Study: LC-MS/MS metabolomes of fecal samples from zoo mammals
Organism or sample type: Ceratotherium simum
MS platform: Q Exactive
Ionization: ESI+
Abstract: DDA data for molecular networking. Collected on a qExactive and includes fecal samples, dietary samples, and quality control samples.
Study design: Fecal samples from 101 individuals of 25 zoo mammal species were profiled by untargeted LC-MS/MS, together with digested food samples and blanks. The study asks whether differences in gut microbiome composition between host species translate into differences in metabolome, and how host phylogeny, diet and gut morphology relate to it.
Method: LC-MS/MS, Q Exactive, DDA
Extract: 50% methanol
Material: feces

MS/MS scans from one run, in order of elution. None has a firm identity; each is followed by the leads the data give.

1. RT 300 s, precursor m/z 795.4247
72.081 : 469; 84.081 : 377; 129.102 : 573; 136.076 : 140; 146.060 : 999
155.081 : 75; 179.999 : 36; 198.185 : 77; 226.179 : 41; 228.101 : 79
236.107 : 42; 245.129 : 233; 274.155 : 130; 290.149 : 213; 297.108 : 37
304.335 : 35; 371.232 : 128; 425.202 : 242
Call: By mass alone: 155.081 C7H11N2O2+, 136.076 C8H10NO+, 129.102 C6H13N2O+, 84.081 C5H10N+, 72.081 C4H10N+.

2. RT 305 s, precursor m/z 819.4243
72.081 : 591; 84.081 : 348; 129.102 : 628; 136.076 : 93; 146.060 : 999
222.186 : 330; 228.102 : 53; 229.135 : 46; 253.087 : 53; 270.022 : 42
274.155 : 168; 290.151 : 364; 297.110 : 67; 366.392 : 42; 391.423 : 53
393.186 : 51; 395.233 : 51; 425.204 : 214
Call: By mass alone: 136.076 C8H10NO+, 129.102 C6H13N2O+, 84.081 C5H10N+, 72.081 C4H10N+.

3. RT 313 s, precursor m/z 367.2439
95.086 : 21 C7H11+; 137.887 : 13; 212.976 : 14; 236.213 : 14; 305.209 : 204 C17H30NaO3+
327.078 : 24; 339.210 : 14; 367.245 : 999 C19H36NaO5+ (precursor)
Call: Tentative composition C19H36NaO5+.
Chance of each structure for C19H36O5 [M+Na]+: bempedoic acid, CC(C)(CCCCCC(O)CCCCCC(C)(C)C(=O)O)C(=O)O 0.10; not listed 0.90

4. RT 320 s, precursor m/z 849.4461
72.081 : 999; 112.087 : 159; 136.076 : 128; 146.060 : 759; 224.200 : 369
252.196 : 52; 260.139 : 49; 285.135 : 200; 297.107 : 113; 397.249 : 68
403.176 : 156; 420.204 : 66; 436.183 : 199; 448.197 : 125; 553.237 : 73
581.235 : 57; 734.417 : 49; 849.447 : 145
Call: By mass alone: 136.076 C8H10NO+, 112.087 C5H10N3+, 72.081 C4H10N+.

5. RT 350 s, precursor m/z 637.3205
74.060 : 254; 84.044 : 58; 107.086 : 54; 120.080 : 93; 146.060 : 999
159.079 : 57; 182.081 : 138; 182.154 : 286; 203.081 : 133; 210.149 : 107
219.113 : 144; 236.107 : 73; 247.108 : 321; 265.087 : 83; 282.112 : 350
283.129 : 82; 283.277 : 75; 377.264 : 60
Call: By mass alone: 120.080 C8H10N+, 107.086 C8H11+, 84.044 C4H6NO+, 74.060 C3H8NO+.

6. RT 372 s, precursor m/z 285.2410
57.070 : 443 C4H9+; 69.070 : 91 C5H9+; 71.086 : 414 C5H11+; 81.070 : 127 C6H9+; 83.086 : 78 C6H11+
85.101 : 134 C6H13+; 88.953 : 77; 95.086 : 330 C7H11+; 97.101 : 85 C7H13+; 109.101 : 151 C8H13+
131.001 : 120; 149.012 : 243; 200.067 : 66; 203.032 : 115; 217.049 : 243
221.043 : 400; 221.996 : 251; 285.243 : 999 C17H33O3+ (precursor)
Call: Likely formula C17H32O3 ([M+H]+, ion C17H33O3+).

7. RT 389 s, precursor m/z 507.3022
55.070 : 24; 115.117 : 25; 133.985 : 26 C4HNNaO3+; 152.032 : 168 C5H7NNaO3+; 209.054 : 52 C7H10N2NaO4+
227.063 : 214 C7H12N2NaO5+; 294.828 : 27; 302.245 : 129 C18H33NNaO+; 321.240 : 181 C18H34NaO3+; 404.277 : 60 C22H39NNaO4+
432.270 : 217; 450.282 : 30 C23H41NNaO6+; 498.593 : 26; 507.304 : 999 C25H44N2NaO7+ (precursor)
Call: Likely formula C25H44N2O7 ([M+Na]+, ion C25H44N2NaO7+). Likely class: Carboxylic acids and derivatives.
Chance of each structure for C25H44N2O7 [M+Na]+: O=CCCCCCCCCCCCCCCCCC(=O)NC(CCC(=O)NCC(=O)O)C(=O)O 0.43; not listed 0.57

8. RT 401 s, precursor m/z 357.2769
67.054 : 359 C5H7+; 81.070 : 808 C6H9+; 95.086 : 999 C7H11+; 109.101 : 759 C8H13+; 113.071 : 282
119.086 : 372 C9H11+; 121.101 : 328 C9H13+; 123.117 : 344 C9H15+; 135.116 : 295 C10H15+; 147.117 : 349 C11H15+
168.138 : 274; 175.148 : 274 C13H19+; 186.148 : 458; 210.149 : 347; 215.179 : 781 C16H23+
247.169 : 305 C16H23O2+; 310.899 : 364; 325.212 : 355
Call: Tentative composition C24H37O2+.

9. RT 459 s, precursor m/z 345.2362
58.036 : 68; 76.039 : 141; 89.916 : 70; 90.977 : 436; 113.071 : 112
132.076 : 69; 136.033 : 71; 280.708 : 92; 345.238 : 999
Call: By mass alone: 113.071 C5H9N2O+, 76.039 C2H6NO2+.

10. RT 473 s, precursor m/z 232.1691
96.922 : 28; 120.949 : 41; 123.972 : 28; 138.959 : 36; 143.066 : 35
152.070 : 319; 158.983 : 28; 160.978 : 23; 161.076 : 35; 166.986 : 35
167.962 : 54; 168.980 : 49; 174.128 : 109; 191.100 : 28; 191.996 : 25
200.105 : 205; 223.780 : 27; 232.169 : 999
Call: By mass alone: 174.128 C12H16N+.

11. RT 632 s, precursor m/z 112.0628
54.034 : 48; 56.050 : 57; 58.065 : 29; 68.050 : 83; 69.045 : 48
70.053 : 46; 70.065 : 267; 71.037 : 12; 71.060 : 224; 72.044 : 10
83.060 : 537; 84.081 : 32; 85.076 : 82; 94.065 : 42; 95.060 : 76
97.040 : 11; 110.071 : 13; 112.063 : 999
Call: By mass alone: 95.060 C5H7N2+, 83.060 C4H7N2+, 71.060 C3H7N2+, 70.065 C4H8N+, 69.045 C3H5N2+, 68.050 C4H6N+, 58.065 C3H8N+, 56.050 C3H6N+, 54.034 C3H4N+.
